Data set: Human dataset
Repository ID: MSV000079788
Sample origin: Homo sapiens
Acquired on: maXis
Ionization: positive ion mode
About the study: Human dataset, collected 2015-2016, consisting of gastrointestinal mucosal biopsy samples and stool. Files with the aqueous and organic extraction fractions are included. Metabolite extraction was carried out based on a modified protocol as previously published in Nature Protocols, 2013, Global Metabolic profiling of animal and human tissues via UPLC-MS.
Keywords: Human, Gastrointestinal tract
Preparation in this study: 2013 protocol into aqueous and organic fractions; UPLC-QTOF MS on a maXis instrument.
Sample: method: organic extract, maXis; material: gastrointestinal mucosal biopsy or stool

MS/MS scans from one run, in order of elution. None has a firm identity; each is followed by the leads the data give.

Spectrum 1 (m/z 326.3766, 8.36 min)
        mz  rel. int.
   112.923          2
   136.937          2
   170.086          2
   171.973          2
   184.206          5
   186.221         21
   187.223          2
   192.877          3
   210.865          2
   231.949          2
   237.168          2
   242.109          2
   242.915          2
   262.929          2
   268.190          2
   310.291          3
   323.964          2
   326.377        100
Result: [M]+ of C22H48N; a weak lead is Didecyl-dimethylammonium, CCCCCCCCCC[N+](C)(C)CCCCCCCCCC or something close to it.
Possible structures for C22H48N [M]+ (probability): Didecyl-dimethylammonium, CCCCCCCCCC[N+](C)(C)CCCCCCCCCC (61%); not listed (39%)
Peaks: 184.206 C12H26N+; 186.221 C12H28N+; 326.377 precursor

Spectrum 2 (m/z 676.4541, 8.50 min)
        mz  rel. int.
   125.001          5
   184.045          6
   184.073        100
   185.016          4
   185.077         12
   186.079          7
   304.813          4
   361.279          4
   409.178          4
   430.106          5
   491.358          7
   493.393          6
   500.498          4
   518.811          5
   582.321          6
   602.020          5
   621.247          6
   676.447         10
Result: Best ion formula, uncertain: C35H67NO9P+.

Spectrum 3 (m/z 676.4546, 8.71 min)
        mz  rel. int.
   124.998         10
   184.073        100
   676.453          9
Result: Likely formula C35H66NO9P ([M+H]+, ion C35H67NO9P+). Likely class: Glycerophospholipids.

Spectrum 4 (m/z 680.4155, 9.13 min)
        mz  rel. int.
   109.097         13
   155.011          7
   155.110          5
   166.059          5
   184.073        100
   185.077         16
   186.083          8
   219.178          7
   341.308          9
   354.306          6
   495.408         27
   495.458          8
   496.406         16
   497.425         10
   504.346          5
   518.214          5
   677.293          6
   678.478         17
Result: Tentatively the lipid PS 27:1;O (C33H62NO11P, [M+H]+). A better scan would help confirm this.
Peaks: 504.346 C26H51NO6P+

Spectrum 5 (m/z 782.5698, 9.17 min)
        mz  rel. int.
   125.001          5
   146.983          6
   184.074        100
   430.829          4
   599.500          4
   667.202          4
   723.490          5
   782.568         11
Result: Best ion formula, uncertain: C44H81NO8P+.
Peaks: 125.001 C2H6O4P+; 146.983 C4H4O4P+; 599.500 C39H67O4+; 723.490 C41H72O8P+; 782.568 precursor

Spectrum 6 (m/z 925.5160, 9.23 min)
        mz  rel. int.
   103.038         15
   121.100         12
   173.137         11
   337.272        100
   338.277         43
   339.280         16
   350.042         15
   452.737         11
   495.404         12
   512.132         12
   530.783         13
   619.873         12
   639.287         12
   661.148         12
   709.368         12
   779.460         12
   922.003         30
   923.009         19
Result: Likely CCCCCC=CCC=CCCCCCCCC(=O)OCC(O)COP(=O)(O)OCC(O)COP(=O)(O)OCC(O)COC(=O)CCCCCCCC=CCC=CCCCCC or a close isomer (C45H82O15P2, [M+H]+).
Possible structures for C45H82O15P2 [M+H]+ (probability): CCCCCC=CCC=CCCCCCCCC(=O)OCC(O)COP(=O)(O)OCC(O)COP(=O)(O)OCC(O)COC(=O)CCCCCCCC=CCC=CCCCCC (43%); DLCL 36:4, CCCCCC=CC=CCCCCCCCCC(=O)OCC(O)COP(=O)(O)OCC(O)COP(=O)(O)OCC(O)COC(=O)CCCCCCCCC=CC=CCCCCC (7%); not listed (50%)
Peaks: 103.038 C4H7O3+; 121.100 C9H13+; 337.272 C21H37O3+; 639.287 C25H53O14P2+; 709.368 C30H63O14P2+; 779.460 C39H73O11P2+

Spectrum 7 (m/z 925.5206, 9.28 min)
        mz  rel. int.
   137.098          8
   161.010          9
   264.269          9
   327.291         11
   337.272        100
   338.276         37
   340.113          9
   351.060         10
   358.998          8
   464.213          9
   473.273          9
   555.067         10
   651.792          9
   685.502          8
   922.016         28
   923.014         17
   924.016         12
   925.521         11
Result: Likely CCCCCC=CCC=CCCCCCCCC(=O)OCC(O)COP(=O)(O)OCC(O)COP(=O)(O)OCC(O)COC(=O)CCCCCCCC=CCC=CCCCCC or a close isomer (C45H82O15P2, [M+H]+).
Possible structures for C45H82O15P2 [M+H]+ (probability): CCCCCC=CCC=CCCCCCCCC(=O)OCC(O)COP(=O)(O)OCC(O)COP(=O)(O)OCC(O)COC(=O)CCCCCCCC=CCC=CCCCCC (43%); not listed (57%)
Peaks: 327.291 C20H39O3+; 337.272 C21H37O3+; 925.521 precursor

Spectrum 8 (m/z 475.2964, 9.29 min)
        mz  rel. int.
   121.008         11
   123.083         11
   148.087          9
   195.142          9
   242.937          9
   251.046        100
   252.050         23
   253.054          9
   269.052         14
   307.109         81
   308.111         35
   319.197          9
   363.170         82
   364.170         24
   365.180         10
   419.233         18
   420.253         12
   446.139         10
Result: Best ion formula, uncertain: C28H44O4P+.
Possible structures for C28H43O4P [M+H]+ (probability): CC(C)(C)CC(C)(C)c1ccc(OP(=O)(O)Oc2ccc(C(C)(C)CC(C)(C)C)cc2)cc1 (30%); 2-hexyldecyl diphenyl phosphate, CCCCCCCCC(CCCCCC)COP(=O)(Oc1ccccc1)Oc1ccccc1 (6%); bis(2,4-ditert-butylphenyl) hydrogen phosphate, CC(C)(C)c1ccc(OP(=O)(O)Oc2ccc(C(C)(C)C)cc2C(C)(C)C)c(C(C)(C)C)c1 (6%); bis(4-octylphenyl) hydrogen phosphate, CCCCCCCCc1ccc(OP(=O)(O)Oc2ccc(CCCCCCCC)cc2)cc1 (6%); not listed (52%)
Peaks: 251.046 C12H12O4P+; 307.109 C16H20O4P+; 363.170 C20H28O4P+; 419.233 C24H36O4P+

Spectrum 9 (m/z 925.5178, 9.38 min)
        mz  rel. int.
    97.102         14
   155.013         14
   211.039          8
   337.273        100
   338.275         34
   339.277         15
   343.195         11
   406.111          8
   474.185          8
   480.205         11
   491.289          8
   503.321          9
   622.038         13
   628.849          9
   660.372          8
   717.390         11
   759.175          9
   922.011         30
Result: Likely CCCCCC=CCC=CCCCCCCCC(=O)OCC(O)COP(=O)(O)OCC(O)COP(=O)(O)OCC(O)COC(=O)CCCCCCCC=CCC=CCCCCC or a close isomer (C45H82O15P2, [M+H]+). Likely class: Glycerophospholipids.
Possible structures for C45H82O15P2 [M+H]+ (probability): CCCCCC=CCC=CCCCCCCCC(=O)OCC(O)COP(=O)(O)OCC(O)COP(=O)(O)OCC(O)COC(=O)CCCCCCCC=CCC=CCCCCC (43%); DLCL 36:4, CCCCCC=CC=CCCCCCCCCC(=O)OCC(O)COP(=O)(O)OCC(O)COP(=O)(O)OCC(O)COC(=O)CCCCCCCCC=CC=CCCCCC (3%); not listed (54%)
Peaks: 97.102 C7H13+; 211.039 C13H7O3+; 337.273 C21H37O3+

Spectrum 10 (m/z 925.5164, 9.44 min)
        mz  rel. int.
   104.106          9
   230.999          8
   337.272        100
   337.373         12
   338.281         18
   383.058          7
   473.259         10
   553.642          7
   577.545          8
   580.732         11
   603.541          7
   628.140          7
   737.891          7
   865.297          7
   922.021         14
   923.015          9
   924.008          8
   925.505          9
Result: Likely CCCCCC=CCC=CCCCCCCCC(=O)OCC(O)COP(=O)(O)OCC(O)COP(=O)(O)OCC(O)COC(=O)CCCCCCCC=CCC=CCCCCC or a close isomer (C45H82O15P2, [M+H]+).
Possible structures for C45H82O15P2 [M+H]+ (probability): CCCCCC=CCC=CCCCCCCCC(=O)OCC(O)COP(=O)(O)OCC(O)COP(=O)(O)OCC(O)COC(=O)CCCCCCCC=CCC=CCCCCC (43%); DLCL 36:4, CCCCCC=CC=CCCCCCCCCC(=O)OCC(O)COP(=O)(O)OCC(O)COP(=O)(O)OCC(O)COC(=O)CCCCCCCCC=CC=CCCCCC (5%); CCC=CCC=CCC=CCCCCCCCC(=O)OCC(O)COP(=O)(O)OCC(O)COP(=O)(O)OCC(O)COC(=O)CCCCCCCCCC=CCCCCCC (3%); CCC=CCC=CCC=CCCCCCCCC(=O)OCC(O)COP(=O)(O)OCC(O)COP(=O)(O)OCC(O)COC(=O)CCCCCCCC=CCCCCCCCC (3%); not listed (46%)
Peaks: 337.272 C21H37O3+

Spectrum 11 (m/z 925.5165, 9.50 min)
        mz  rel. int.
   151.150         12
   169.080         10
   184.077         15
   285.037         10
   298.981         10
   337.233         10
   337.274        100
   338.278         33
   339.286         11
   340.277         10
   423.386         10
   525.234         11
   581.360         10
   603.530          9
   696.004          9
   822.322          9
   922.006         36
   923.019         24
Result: Likely CCCCCC=CCC=CCCCCCCCC(=O)OCC(O)COP(=O)(O)OCC(O)COP(=O)(O)OCC(O)COC(=O)CCCCCCCC=CCC=CCCCCC or a close isomer (C45H82O15P2, [M+H]+). Likely class: Glycerophospholipids.
Possible structures for C45H82O15P2 [M+H]+ (probability): CCCCCC=CCC=CCCCCCCCC(=O)OCC(O)COP(=O)(O)OCC(O)COP(=O)(O)OCC(O)COC(=O)CCCCCCCC=CCC=CCCCCC (43%); DLCL 36:4, CCCCCC=CC=CCCCCCCCCC(=O)OCC(O)COP(=O)(O)OCC(O)COP(=O)(O)OCC(O)COC(=O)CCCCCCCCC=CC=CCCCCC (4%); not listed (53%)
Peaks: 337.274 C21H37O3+; 339.286 C21H39O3+; 603.530 C39H71O4+

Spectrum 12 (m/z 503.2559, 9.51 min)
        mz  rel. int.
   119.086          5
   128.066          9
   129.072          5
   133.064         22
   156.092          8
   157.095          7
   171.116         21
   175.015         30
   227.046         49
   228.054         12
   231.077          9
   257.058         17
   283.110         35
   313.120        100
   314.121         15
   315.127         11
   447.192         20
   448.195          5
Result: Best ion formula, uncertain: C28H40O6P+.
Peaks: 119.086 C9H11+; 133.064 C9H9O+; 171.116 C13H15+; 175.015 C6H8O4P+; 227.046 C10H12O4P+; 231.077 C10H16O4P+; 283.110 C14H20O4P+; 313.120 C15H22O5P+; 447.192 C24H32O6P+

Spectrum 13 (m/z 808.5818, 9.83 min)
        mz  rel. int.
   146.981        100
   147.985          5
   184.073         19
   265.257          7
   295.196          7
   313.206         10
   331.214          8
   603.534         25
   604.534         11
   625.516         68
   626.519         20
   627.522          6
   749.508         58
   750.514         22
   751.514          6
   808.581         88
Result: Ion formula C44H84NNaO8P+; adduct and structure open.
Peaks: 146.981 C2H5NaO4P+; 749.508 C41H75NaO8P+; 808.581 precursor

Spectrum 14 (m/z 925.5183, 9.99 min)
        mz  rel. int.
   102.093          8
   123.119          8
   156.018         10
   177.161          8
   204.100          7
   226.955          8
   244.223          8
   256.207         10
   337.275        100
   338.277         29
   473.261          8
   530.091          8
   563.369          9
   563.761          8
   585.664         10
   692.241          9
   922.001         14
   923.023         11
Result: Likely CCCCCC=CCC=CCCCCCCCC(=O)OCC(O)COP(=O)(O)OCC(O)COP(=O)(O)OCC(O)COC(=O)CCCCCCCC=CCC=CCCCCC or a close isomer (C45H82O15P2, [M+H]+).
Possible structures for C45H82O15P2 [M+H]+ (probability): CCCCCC=CCC=CCCCCCCCC(=O)OCC(O)COP(=O)(O)OCC(O)COP(=O)(O)OCC(O)COC(=O)CCCCCCCC=CCC=CCCCCC (43%); DLCL 36:4, CCCCCC=CC=CCCCCCCCCC(=O)OCC(O)COP(=O)(O)OCC(O)COP(=O)(O)OCC(O)COC(=O)CCCCCCCCC=CC=CCCCCC (4%); not listed (53%)
Peaks: 563.369 C29H56O8P+

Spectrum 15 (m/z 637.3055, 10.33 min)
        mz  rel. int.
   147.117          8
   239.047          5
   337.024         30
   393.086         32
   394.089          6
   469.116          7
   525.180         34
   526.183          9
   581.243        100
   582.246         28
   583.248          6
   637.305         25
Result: Precursor loses C4H8 to 581.243. Small ions: 147.117 C11H15+.

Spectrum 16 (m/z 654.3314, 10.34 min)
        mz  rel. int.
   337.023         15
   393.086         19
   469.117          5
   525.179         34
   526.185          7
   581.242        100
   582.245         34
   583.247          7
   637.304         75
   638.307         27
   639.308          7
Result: Best ion formula, uncertain: C33H54NO8P2+. The call may need more than this one scan.
Possible structures for C33H50O8P2 [M+NH4]+ (probability): CC(C)(C)c1ccc(OP2(=O)OCC3(CO2)COP(=O)(Oc2ccc(C(C)(C)C)cc2C(C)(C)C)OC3)c(C(C)(C)C)c1 (30%); not listed (70%)
Peaks: 393.086 C15H23O8P2+; 469.117 C21H27O8P2+; 525.179 C25H35O8P2+; 581.242 C29H43O8P2+; 637.304 C33H51O8P2+

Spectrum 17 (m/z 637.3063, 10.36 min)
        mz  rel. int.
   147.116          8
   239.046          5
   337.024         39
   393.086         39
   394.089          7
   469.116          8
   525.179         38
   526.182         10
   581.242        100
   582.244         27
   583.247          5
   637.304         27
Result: Precursor loses C4H8 to 581.242. Small ions: 147.116 C11H15+.

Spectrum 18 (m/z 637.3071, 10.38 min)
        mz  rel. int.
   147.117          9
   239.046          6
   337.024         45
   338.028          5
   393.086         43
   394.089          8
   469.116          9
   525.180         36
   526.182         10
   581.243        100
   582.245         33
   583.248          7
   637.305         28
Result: Precursor loses C4H8 to 581.243. Small ions: 147.117 C11H15+.

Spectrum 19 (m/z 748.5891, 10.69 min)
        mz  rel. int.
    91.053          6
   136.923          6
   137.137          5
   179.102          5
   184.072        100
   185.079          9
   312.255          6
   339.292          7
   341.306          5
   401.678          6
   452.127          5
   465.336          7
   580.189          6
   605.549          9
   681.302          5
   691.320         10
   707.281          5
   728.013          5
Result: Likely the lipid PC 33:0 (C41H82NO8P, [M+H]+). A better scan would help confirm this.
Peaks: 91.053 C7H7+; 312.255 C18H34NO3+; 341.306 C21H41O3+; 465.336 C24H50O6P+; 605.549 C39H73O4+

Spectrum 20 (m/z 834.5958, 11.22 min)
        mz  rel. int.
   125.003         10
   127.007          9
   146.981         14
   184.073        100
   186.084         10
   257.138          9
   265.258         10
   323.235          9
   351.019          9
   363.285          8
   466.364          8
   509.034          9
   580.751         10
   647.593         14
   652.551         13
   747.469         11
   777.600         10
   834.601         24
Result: Likely the lipid PC 40:6 (C48H84NO8P, [M+H]+).
Peaks: 257.138 C13H21O5+; 834.601 precursor

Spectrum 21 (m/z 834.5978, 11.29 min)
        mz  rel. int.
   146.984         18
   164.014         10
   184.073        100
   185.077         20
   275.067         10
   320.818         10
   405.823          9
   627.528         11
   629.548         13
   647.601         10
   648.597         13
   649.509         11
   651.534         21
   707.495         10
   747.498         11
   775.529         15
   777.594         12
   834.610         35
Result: Likely formula C48H84NO8P ([M+H]+, ion C48H85NO8P+). Likely class: Glycerophospholipids.
Peaks: 146.984 C4H4O4P+; 275.067 C11H16O6P+; 629.548 C41H73O4+; 707.495 C41H72O7P+; 747.498 C43H72O8P+; 775.529 C45H76O8P+

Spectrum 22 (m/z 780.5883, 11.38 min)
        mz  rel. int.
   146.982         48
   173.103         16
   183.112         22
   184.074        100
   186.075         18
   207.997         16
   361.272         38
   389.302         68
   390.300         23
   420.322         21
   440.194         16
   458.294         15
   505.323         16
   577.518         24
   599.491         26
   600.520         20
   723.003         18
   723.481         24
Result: Best ion formula, uncertain: C45H83NO7P+.
Peaks: 186.075 C8H12NO4+; 361.272 C23H37O3+; 389.302 C25H41O3+; 390.300 C24H40NO3+; 505.323 C26H50O7P+; 577.518 C37H69O4+

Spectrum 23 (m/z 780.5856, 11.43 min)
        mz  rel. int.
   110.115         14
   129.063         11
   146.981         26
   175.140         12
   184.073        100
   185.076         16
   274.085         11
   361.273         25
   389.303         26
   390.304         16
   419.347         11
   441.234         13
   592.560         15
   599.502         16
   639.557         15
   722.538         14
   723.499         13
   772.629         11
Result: Best ion formula, uncertain: C45H83NO7P+.
Peaks: 361.273 C23H37O3+; 389.303 C25H41O3+; 419.347 C27H47O3+; 599.502 C39H67O4+

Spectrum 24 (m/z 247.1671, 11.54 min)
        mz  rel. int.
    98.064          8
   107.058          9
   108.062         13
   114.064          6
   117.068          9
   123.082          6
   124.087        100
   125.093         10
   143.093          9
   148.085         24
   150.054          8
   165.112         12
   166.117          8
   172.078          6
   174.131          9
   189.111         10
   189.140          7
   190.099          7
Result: Best ion formula, uncertain: C12H19N6+. The call may need more than this one scan.
Peaks: 124.087 C6H10N3+; 148.085 C8H10N3+; 165.112 C8H13N4+

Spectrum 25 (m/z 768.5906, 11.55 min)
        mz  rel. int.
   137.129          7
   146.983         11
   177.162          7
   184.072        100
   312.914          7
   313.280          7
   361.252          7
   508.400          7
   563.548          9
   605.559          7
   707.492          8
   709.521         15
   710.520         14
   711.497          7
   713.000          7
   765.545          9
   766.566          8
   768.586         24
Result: Likely the lipid PC O-36:4 (C44H82NO7P, [M+H]+).
Peaks: 146.983 C4H4O4P+; 768.586 precursor
